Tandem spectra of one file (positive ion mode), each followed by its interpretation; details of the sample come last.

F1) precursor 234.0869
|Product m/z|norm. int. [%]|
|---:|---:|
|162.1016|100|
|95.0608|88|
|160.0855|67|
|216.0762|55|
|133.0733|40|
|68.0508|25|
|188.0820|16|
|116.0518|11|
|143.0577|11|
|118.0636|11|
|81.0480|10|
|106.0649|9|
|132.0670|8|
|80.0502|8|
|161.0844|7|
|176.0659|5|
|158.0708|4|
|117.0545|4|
C11H12N3O3+; most likely C11H11N3O3 as [M+H]+. No structure assigned. Eluted at 2.8 min.

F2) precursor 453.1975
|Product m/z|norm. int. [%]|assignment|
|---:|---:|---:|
|213.1232|100|C10H17N2O3+|
|70.0675|32||
|116.0702|12|C5H10NO2+|
|338.1392|10||
|453.1974|9|C20H29N4O8+ precursor|
|195.0768|8|C9H11N2O3+|
|84.0464|6||
|229.1528|4||
|227.1055|4||
|292.1302|4||
|241.0813|4||
|167.0817|4||
|181.0983|3||
|209.0967|3||
|226.1162|2||
|213.0824|2||
|255.0997|2||
The ion is C20H29N4O8+. Class: Polypeptides. Eluted at 2.8 min.
Chance of each structure for C20H30N4O9 [M+H-H2O]+: 0.21 NC(CCC(=O)O)C(=O)NC(CCC(=O)O)C(=O)N1CCCC1C(=O)N1CCCC1C(=O)O (in silico); 0.79 other

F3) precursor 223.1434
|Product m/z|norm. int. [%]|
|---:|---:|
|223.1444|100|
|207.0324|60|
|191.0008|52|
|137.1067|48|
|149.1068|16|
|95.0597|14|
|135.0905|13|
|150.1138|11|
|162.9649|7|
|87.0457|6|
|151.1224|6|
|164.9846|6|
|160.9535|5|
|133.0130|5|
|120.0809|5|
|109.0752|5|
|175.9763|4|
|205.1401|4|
Ion formula probably C12H19N2O2+. Eluted at 2.7 min.

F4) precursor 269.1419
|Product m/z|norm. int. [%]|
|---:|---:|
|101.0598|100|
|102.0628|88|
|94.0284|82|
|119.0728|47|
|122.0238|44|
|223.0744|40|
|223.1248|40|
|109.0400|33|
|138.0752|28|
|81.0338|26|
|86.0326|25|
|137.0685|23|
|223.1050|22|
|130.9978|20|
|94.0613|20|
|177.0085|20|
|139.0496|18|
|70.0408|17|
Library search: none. Formula: undetermined. Eluted at 2.7 min.

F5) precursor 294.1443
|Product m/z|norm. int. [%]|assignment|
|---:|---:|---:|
|120.0814|100|C8H10N+|
|103.0550|13|C8H7+|
|191.1180|11|C11H15N2O+|
|137.0802|10|C5H13O4+|
|136.0753|8|C8H10NO+|
|223.1111|5||
|248.1096|5||
|166.0577|5||
|91.0529|5||
|147.0747|4||
|294.1404|4||
|165.0558|4|C9H9O3+|
|183.0801|4||
|119.0487|3||
|77.0404|3||
|182.0849|3||
|84.0444|3||
|93.0707|3||
[M+H]+ of C14H19N3O4; probably Phe-Ala-Gly, CC(NC(=O)C(N)Cc1ccccc1)C(=O)NCC(=O)O or a near isomer. Eluted at 2.7 min.
Chance of each structure for C14H19N3O4 [M+H]+: 0.72 Phe-Ala-Gly, CC(NC(=O)C(N)Cc1ccccc1)C(=O)NCC(=O)O; 0.28 other

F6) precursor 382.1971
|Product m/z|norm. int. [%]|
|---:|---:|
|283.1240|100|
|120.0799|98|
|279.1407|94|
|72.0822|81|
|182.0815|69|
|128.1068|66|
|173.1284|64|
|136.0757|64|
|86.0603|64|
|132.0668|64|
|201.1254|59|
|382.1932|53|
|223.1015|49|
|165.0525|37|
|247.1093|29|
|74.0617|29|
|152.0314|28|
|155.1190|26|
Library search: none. Formula: undetermined. Small ions: 155.1190 C8H15N2O+, 86.0603 C4H8NO+. Eluted at 2.8 min.

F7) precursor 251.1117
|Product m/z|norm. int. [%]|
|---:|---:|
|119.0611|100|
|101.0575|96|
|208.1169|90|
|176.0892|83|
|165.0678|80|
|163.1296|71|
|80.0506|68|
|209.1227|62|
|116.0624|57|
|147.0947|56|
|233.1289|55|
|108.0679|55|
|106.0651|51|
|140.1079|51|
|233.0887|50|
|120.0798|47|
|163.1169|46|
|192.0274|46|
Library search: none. Formula: undetermined. Small ions: 80.0506 C5H6N+. Eluted at 2.8 min.

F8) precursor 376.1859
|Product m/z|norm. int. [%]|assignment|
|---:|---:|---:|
|233.1269|100||
|70.0670|73||
|261.1275|62|C17H15N3+•|
|136.0757|47|C8H10NO+|
|180.0993|33|C5H14N3O4+|
|116.0700|20|C5H10NO2+|
|358.1278|17||
|279.1329|15|C14H19N2O4+|
|86.0986|14||
|130.0580|11||
|244.1025|11||
|201.1034|10|C12H13N2O+|
|213.1208|9||
|245.0704|8|C16H9N2O+|
|243.1412|8||
|217.0871|8|C13H13O3+|
|119.0481|8||
|156.0685|7||
C19H26N3O5+; most likely C19H25N3O5 as [M+H]+. No structure assigned. Eluted at 2.7 min.
Chance of each structure for C19H25N3O5 [M+H]+: 0.19 Tyr-Pro-Pro, NC(Cc1ccc(O)cc1)C(=O)N1CCCC1C(=O)N1CCCC1C(=O)O; 0.15 Pro-Tyr-Pro, O=C(NC(Cc1ccc(O)cc1)C(=O)N1CCCC1C(=O)O)C1CCCN1; 0.03 O=C(NC(Cc1cccc(O)c1)C(=O)N1CCCC1C(=O)O)C1CCCN1 (in silico); 0.03 O=C(NC(Cc1ccccc1O)C(=O)N1CCCC1C(=O)O)C1CCCN1 (in silico); 0.60 other

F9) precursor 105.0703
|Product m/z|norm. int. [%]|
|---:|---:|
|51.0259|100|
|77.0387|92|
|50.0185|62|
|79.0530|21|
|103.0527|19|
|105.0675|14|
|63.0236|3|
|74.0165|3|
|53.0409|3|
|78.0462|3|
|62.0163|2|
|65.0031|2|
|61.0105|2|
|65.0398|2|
The ion is C8H9+. This scan alone may not settle the call. Some main peaks are unassigned, so the spectrum may be mixed. Eluted at 2.8 min.

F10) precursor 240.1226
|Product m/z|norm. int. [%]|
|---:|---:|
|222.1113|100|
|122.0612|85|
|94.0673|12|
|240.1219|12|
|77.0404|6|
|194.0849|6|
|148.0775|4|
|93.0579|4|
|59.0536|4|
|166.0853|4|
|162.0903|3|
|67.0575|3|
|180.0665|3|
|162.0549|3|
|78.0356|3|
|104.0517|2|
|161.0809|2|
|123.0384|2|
Ion formula probably C12H18NO4+. This scan alone may not settle the call. Eluted at 2.7 min.

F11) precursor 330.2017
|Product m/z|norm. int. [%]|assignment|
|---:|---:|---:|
|116.0715|100|C5H10NO2+|
|86.0971|59|C5H12N+|
|70.0685|55||
|187.1447|43|C9H19N2O2+|
|142.1226|39|C8H16NO+|
|215.1363|34||
|152.1054|27||
|227.1017|21|C10H15N2O4+|
|217.1171|21||
|74.0624|15||
|312.1944|15|C15H26N3O4+|
|122.0964|9|C8H12N+|
|142.0893|8||
|72.0819|8|C4H10N+|
|181.0984|7|C9H13N2O2+|
|199.1122|7|C14H15O+|
|312.0994|7||
|169.1341|7|C9H17N2O+|
[M+H]+ of C15H27N3O5; a weak lead is Ile-Thr-Pro, CCC(C)C(N)C(=O)NC(C(=O)N1CCCC1C(=O)O)C(C)O or something close to it. Class: Carboxylic acids and derivatives. Eluted at 2.7 min.
Chance of each structure for C15H27N3O5 [M+H]+: 0.25 Ile-Thr-Pro, CCC(C)C(N)C(=O)NC(C(=O)N1CCCC1C(=O)O)C(C)O; 0.13 Leu-Thr-Pro, CC(C)CC(N)C(=O)NC(C(=O)N1CCCC1C(=O)O)C(C)O; 0.62 other

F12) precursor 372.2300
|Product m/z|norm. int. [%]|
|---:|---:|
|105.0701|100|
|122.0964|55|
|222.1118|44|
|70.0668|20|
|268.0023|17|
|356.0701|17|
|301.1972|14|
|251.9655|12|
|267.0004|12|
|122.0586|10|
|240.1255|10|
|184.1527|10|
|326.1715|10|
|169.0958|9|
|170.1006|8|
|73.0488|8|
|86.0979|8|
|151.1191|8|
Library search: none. Formula: undetermined. Small ions: 122.0964 C8H12N+, 105.0701 C8H9+. Eluted at 2.7 min.

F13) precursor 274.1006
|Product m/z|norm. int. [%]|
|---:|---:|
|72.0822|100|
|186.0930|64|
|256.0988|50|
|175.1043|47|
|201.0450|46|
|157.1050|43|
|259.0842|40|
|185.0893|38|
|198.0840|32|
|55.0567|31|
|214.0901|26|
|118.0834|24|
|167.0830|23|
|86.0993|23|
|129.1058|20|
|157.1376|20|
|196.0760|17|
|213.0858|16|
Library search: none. Formula: undetermined. Eluted at 2.7 min.

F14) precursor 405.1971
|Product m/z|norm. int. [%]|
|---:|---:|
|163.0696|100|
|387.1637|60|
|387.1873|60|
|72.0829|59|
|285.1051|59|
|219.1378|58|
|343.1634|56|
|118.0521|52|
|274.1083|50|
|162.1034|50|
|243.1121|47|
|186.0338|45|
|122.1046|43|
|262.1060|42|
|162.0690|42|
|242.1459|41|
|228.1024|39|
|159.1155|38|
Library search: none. Formula: undetermined. Losses from the precursor: H2O to 387.1873. Eluted at 2.7 min.

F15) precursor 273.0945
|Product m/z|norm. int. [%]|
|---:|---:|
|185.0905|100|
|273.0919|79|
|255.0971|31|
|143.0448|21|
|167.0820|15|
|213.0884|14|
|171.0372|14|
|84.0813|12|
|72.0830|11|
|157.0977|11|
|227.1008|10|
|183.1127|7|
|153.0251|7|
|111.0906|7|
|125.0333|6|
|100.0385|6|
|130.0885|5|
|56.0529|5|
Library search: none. Formula: undetermined. Small ions: 143.0448 C5H7N2O3+, 84.0813 C5H10N+. Eluted at 2.7 min.

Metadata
Source given for the study: vinegar
Acquired on: Agilent 5977B,  TripleTOF5600
Material: commercial vinegar
Title: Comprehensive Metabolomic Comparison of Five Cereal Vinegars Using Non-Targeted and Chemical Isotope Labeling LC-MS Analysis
Tags: GC-MS, LC-MS
